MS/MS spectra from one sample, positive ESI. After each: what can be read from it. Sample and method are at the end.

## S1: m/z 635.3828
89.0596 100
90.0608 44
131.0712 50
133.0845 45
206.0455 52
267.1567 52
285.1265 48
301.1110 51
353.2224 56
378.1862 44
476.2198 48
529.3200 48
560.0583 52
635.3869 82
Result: The ion is C28H59O15+. This scan alone may not settle the call. Much of the strong signal is not assigned to this ion. Observed at 179 s.

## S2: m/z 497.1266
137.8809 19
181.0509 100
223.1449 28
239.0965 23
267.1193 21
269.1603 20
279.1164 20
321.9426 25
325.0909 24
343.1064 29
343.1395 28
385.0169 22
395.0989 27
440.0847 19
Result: Ion formula probably C22H25O13+. This scan alone may not settle the call. Much of the strong signal is not assigned to this ion. Observed at 175 s.

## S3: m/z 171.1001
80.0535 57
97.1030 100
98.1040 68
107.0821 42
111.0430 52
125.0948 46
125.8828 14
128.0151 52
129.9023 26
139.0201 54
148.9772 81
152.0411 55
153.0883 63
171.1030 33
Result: The ion is C9H15O3+. This scan alone may not settle the call. Much of the strong signal is not assigned to this ion. Observed at 186 s.

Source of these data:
Organism: Homo sapiens
Acquired on: maXis
Study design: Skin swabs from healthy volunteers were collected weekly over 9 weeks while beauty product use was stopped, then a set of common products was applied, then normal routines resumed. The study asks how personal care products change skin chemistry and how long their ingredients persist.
This injection: clinical group: healthy; method: C18 positive ESI, maXis Q-TOF; treatment: personal products before study; time: week 0; material: skin swab, Face
Project: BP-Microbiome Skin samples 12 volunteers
